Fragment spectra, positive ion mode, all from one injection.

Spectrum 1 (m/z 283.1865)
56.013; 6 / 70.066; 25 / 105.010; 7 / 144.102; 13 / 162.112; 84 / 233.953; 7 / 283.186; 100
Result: [M+H]+ of C11H26N2O6, probably Bis-tris propane, OCC(CO)(CO)NCCCNC(CO)(CO)CO. Elutes at 0.6 min.
Assigned peaks: m/z 283.186 C11H27N2O6+ (precursor); m/z 162.112 C7H16NO3+; m/z 144.102 C7H14NO2+; m/z 70.066 C4H8N+; m/z 56.013 C2H2NO+
Chance of each structure for C11H26N2O6 [M+H]+: Bis-tris propane, OCC(CO)(CO)NCCCNC(CO)(CO)CO, p=72%; something else, p=28%

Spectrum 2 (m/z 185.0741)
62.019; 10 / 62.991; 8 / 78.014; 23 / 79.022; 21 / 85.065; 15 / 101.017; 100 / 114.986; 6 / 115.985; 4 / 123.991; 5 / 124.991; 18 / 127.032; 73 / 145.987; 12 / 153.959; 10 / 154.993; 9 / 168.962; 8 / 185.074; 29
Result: Ion C8H13N2OS+, likely [M+H]+ of C8H12N2OS; structure open. Elutes at 0.5 min.
Assigned peaks: m/z 185.074 C8H13N2OS+ (precursor); m/z 127.032 C5H7N2S+ (loss of C3H6O); m/z 101.017 C3H5N2S+ (loss of C5H8O); m/z 85.065 C5H9O+; m/z 79.022 C2H7OS+; m/z 62.991 CH3OS+

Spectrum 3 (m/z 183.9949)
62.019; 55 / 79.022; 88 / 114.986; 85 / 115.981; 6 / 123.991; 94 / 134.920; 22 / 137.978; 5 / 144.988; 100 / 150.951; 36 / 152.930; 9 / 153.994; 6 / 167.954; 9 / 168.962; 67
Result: Reads as inorganic or metal-containing ion. Elutes at 0.6 min.

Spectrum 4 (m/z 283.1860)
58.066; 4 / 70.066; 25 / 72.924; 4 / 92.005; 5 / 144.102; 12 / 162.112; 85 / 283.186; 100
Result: [M+H]+ of C11H26N2O6, probably Bis-tris propane, OCC(CO)(CO)NCCCNC(CO)(CO)CO. Elutes at 0.5 min.
Assigned peaks: m/z 283.186 C11H27N2O6+ (precursor); m/z 162.112 C7H16NO3+; m/z 144.102 C7H14NO2+; m/z 70.066 C4H8N+; m/z 58.066 C3H8N+
Chance of each structure for C11H26N2O6 [M+H]+: Bis-tris propane, OCC(CO)(CO)NCCCNC(CO)(CO)CO, p=73%; something else, p=27%

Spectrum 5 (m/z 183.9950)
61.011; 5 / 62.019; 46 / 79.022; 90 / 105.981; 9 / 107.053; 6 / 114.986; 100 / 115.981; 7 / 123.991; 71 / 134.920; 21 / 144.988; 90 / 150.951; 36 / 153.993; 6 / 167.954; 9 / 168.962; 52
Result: Reads as inorganic or metal-containing ion. Elutes at 0.6 min.

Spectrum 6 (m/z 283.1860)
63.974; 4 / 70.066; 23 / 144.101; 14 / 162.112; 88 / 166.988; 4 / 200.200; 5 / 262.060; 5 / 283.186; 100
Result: [M+H]+ of C11H26N2O6, probably Bis-tris propane, OCC(CO)(CO)NCCCNC(CO)(CO)CO. Elutes at 0.5 min.
Assigned peaks: m/z 283.186 C11H27N2O6+ (precursor); m/z 162.112 C7H16NO3+; m/z 144.101 C7H14NO2+; m/z 70.066 C4H8N+
Chance of each structure for C11H26N2O6 [M+H]+: Bis-tris propane, OCC(CO)(CO)NCCCNC(CO)(CO)CO, p=72%; something else, p=28%

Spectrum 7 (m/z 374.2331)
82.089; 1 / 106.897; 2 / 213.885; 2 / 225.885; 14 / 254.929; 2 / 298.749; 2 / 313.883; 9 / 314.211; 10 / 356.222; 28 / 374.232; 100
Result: Ion formula probably C22H32NO4+. Elutes at 1.0 min.
Assigned peaks: m/z 374.232 C22H32NO4+ (precursor); m/z 356.222 C22H30NO3+ (loss of H2O); m/z 314.211 C20H28NO2+ (loss of C2H4O2)
Chance of each structure for C22H31NO4 [M+H]+: CC1CN2CC3CCC4=C5C(CC4)C(C(=O)O)CC54C2C1CC(O)C34CO, p=10%; C=CCC1C2CCCCN3C(C4CC(C)C(=O)O4)CC(C4CC(=O)OC14)C23, p=4%; something else, p=86%

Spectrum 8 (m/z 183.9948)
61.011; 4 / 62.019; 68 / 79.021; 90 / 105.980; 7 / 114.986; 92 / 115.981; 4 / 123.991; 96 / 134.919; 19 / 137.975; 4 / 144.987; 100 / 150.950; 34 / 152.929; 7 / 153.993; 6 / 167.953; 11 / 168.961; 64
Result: Reads as inorganic or metal-containing ion. Elutes at 0.6 min.

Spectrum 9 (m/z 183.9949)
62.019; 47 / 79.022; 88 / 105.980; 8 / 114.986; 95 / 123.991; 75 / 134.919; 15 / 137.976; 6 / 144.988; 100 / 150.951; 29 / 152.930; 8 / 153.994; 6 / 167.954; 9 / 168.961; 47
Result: Reads as inorganic or metal-containing ion. Elutes at 0.7 min.

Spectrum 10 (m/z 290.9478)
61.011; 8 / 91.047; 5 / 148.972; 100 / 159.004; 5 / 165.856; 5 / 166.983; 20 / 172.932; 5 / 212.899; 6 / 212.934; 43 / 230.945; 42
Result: Reads as inorganic or metal-containing ion. Elutes at 0.6 min.

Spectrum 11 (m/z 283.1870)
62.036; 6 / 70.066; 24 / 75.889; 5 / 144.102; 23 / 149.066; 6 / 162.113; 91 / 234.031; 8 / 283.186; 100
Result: [M+H]+ of C11H26N2O6, probably Bis-tris propane, OCC(CO)(CO)NCCCNC(CO)(CO)CO. Likely class: Organonitrogen compounds. Elutes at 0.7 min.
Assigned peaks: m/z 283.186 C11H27N2O6+ (precursor); m/z 162.113 C7H16NO3+; m/z 144.102 C7H14NO2+; m/z 70.066 C4H8N+
Chance of each structure for C11H26N2O6 [M+H]+: Bis-tris propane, OCC(CO)(CO)NCCCNC(CO)(CO)CO, p=72%; something else, p=28%

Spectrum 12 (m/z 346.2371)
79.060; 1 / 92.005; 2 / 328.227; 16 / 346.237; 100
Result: Ion formula probably C21H32NO3+. Elutes at 0.9 min.
Assigned peaks: m/z 346.237 C21H32NO3+ (precursor); m/z 328.227 C21H30NO2+ (loss of H2O)
Chance of each structure for C21H31NO3 [M+H]+: C=C1C2CCC3(C1O)C1CC4C5(C)CCC(O)C4(C1N(C)C5)C3C2O, p=18%; CC12CCC3C(CC4(O)C5CCN4CCC35C)C1CC1OC(=O)CC12, p=11%; C=C1C2CC3(C1O)C1CC4C5CCC(O)C4(C1N(CC)C5)C3CC2O, p=9%; something else, p=62%

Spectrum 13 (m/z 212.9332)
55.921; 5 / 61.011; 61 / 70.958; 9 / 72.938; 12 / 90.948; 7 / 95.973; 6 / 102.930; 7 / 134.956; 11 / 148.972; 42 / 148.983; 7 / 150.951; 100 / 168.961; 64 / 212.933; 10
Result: Reads as inorganic or metal-containing ion. Elutes at 0.5 min.

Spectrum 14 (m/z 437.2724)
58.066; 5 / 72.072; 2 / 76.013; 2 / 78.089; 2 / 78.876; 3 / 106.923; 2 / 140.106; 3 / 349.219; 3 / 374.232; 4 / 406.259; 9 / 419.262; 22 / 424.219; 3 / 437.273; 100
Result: Losses from the precursor: H2O to 419.262. By mass alone: 58.066 C3H8N+. Elutes at 1.0 min.

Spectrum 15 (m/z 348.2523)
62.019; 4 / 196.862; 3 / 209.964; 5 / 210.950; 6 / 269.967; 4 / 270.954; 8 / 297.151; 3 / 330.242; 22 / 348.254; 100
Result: Ion formula probably C21H34NO3+. Elutes at 0.7 min.

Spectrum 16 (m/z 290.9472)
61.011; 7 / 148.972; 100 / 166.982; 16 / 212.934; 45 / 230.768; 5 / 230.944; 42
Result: Reads as inorganic or metal-containing ion. Elutes at 0.5 min.

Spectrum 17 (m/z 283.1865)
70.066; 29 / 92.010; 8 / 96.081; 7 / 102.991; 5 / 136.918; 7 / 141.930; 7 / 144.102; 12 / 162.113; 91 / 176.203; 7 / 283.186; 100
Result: [M+H]+ of C11H26N2O6, probably Bis-tris propane, OCC(CO)(CO)NCCCNC(CO)(CO)CO. Likely class: Organonitrogen compounds. Elutes at 0.6 min.
Assigned peaks: m/z 283.186 C11H27N2O6+ (precursor); m/z 162.113 C7H16NO3+; m/z 144.102 C7H14NO2+; m/z 96.081 C6H10N+; m/z 70.066 C4H8N+
Chance of each structure for C11H26N2O6 [M+H]+: Bis-tris propane, OCC(CO)(CO)NCCCNC(CO)(CO)CO, p=71%; something else, p=29%

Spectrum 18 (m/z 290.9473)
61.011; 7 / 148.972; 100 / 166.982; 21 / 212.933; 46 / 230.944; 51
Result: Reads as inorganic or metal-containing ion. Elutes at 0.5 min.

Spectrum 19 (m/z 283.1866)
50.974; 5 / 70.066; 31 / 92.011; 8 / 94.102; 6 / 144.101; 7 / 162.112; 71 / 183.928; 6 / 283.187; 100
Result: [M+H]+ of C11H26N2O6, probably Bis-tris propane, OCC(CO)(CO)NCCCNC(CO)(CO)CO. Elutes at 0.7 min.
Assigned peaks: m/z 283.187 C11H27N2O6+ (precursor); m/z 162.112 C7H16NO3+; m/z 144.101 C7H14NO2+; m/z 70.066 C4H8N+
Chance of each structure for C11H26N2O6 [M+H]+: Bis-tris propane, OCC(CO)(CO)NCCCNC(CO)(CO)CO, p=71%; something else, p=29%

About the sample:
MS platform: LTQ Orbitrap
Preparation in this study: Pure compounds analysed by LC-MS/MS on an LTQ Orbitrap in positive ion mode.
Method: LTQ Orbitrap, positive mode
Run type: standard
Material: pure plant-isolated natural compound
Study: MSMS-Chooser-[PF078-Stds-01]
